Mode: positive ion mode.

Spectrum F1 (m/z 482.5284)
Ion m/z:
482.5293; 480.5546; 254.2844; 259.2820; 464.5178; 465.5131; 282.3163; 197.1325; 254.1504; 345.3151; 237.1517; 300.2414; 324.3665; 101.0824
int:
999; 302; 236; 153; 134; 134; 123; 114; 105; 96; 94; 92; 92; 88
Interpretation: Ion formula C32H68NO+; adduct and structure open. This scan alone may not settle the call. Eluted at 11.8 min.

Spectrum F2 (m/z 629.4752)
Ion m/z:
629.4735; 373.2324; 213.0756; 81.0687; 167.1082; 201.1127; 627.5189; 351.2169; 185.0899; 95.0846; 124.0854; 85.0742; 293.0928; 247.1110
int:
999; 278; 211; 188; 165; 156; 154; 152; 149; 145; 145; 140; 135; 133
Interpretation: Tentative composition C37H66NaO6+. This spectrum alone may not be enough to confirm it. Eluted at 11.8 min.

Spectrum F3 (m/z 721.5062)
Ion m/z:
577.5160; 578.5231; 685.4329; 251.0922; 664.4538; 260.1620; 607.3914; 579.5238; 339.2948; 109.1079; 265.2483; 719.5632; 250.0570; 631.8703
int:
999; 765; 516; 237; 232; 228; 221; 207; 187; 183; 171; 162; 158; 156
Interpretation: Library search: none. Formula: undetermined. Eluted at 11.8 min.

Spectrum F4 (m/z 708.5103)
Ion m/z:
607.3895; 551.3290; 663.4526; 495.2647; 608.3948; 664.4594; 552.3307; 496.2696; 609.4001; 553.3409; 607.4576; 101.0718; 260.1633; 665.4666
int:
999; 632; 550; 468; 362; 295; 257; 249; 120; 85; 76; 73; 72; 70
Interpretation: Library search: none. Formula: undetermined. Precursor loses C2H7N to 663.4526. Fragments with one fitting formula: 101.0718 C4H9N2O+. Eluted at 11.9 min.

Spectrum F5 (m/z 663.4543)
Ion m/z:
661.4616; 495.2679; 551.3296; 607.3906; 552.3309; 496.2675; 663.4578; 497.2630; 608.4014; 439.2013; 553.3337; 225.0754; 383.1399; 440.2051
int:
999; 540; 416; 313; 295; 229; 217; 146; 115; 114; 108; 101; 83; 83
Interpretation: Ion formula C42H64O4P+; adduct and structure open. Eluted at 12.1 min.

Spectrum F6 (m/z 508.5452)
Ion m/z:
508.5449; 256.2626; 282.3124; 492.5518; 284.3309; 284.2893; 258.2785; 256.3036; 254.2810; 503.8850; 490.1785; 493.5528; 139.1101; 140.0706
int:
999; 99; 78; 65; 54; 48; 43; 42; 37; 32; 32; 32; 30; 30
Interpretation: Tentative composition C34H70NO+. Eluted at 12.1 min.

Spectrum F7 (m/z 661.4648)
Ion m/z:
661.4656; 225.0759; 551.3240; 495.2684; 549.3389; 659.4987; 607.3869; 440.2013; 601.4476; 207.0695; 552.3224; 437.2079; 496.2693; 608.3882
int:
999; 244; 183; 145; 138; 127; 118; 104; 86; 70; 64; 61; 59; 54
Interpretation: Tentative composition C37H66NaO8+. Another ion of the same compound would help confirm this. Eluted at 12.1 min.

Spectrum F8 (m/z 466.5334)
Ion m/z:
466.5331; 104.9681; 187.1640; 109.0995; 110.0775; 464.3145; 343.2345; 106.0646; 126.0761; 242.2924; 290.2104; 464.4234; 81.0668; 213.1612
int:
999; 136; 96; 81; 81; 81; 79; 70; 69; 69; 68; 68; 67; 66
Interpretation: Tentative composition C32H68N+. This scan alone may not settle the call. Eluted at 12.3 min.

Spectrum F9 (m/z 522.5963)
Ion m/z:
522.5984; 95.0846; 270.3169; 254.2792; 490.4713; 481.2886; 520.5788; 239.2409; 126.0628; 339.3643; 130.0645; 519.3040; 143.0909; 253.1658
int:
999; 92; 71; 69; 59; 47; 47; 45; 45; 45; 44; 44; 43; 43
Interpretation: Tentative composition C36H76N+. Eluted at 12.3 min.

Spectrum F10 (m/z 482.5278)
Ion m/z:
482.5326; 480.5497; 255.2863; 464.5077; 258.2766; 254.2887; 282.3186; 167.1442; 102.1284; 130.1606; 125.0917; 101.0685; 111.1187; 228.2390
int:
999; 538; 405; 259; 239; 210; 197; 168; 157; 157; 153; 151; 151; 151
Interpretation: Tentative composition C32H68NO+. This scan alone may not settle the call. Some main peaks are unassigned, so the spectrum may be mixed. Eluted at 12.4 min.

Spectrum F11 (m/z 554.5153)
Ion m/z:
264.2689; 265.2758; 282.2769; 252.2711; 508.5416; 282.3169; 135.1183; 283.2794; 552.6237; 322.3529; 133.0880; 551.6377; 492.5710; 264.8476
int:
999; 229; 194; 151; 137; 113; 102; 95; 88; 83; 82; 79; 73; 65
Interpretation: Probably Cer 34:1;O3, C34H67NO4, as [M+H]+. Eluted at 12.4 min.
Assigned peaks: 282.3169: C19H40N+; 282.2769: C18H36NO+; 264.2689: C18H34N+

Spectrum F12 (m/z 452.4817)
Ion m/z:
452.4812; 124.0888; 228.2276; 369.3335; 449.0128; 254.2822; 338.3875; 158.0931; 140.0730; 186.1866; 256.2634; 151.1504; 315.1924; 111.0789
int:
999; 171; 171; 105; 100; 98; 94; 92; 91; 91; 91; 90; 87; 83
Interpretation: Tentative composition C30H62NO+. This scan alone may not settle the call. Eluted at 12.5 min.

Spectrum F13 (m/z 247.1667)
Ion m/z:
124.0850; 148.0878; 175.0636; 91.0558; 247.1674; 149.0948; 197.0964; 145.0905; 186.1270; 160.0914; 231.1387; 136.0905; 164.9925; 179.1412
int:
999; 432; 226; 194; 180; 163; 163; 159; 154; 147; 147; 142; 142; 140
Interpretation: Tentative composition C12H19N6+. This scan alone may not settle the call. Some main peaks are unassigned, so the spectrum may be mixed. Eluted at 12.5 min.

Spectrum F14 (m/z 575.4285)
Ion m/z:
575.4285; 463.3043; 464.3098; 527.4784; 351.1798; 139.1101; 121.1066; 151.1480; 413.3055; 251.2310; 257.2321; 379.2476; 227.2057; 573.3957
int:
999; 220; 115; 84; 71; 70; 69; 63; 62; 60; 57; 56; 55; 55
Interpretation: Tentative composition C33H60NaO6+. This scan alone may not settle the call. Eluted at 12.6 min.

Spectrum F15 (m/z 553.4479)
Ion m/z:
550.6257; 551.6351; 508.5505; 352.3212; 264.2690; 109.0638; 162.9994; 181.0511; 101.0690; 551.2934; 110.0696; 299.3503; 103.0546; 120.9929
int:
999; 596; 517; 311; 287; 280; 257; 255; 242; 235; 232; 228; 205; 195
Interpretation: Tentative composition C33H61O6+. This scan alone may not settle the call. Some main peaks are unassigned, so the spectrum may be mixed. Eluted at 12.6 min.

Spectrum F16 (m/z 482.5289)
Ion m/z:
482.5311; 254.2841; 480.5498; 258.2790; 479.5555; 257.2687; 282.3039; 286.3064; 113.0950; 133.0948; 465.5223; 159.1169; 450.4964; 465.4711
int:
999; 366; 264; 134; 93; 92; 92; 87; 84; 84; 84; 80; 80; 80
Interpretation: Ion formula C32H68NO+; adduct and structure open. This scan alone may not settle the call. Eluted at 12.9 min.

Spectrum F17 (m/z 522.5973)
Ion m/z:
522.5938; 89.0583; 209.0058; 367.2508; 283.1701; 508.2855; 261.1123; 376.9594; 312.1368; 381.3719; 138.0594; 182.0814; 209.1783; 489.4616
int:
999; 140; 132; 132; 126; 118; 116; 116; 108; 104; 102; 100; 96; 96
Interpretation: Tentative composition C36H76N+. Eluted at 13.2 min.

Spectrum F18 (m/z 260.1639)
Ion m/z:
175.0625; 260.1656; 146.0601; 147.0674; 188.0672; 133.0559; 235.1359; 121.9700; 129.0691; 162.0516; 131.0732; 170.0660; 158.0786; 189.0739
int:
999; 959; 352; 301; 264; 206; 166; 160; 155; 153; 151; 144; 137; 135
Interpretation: [M+H]+ of C16H21NO2; a weak lead is 2-heptyl-3-hydroxy-4(1H)-Quinolone, CCCCCCCc1nc2ccccc2c(O)c1O or something close to it. Eluted at 13.3 min.

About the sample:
Species: Pseudomonas aeruginosa
Instrument: maXis
Sample metadata: strain: PA14; treatment: bicarbonate
Data set: Bicarbonate and Pseudomonas 3D
MassIVE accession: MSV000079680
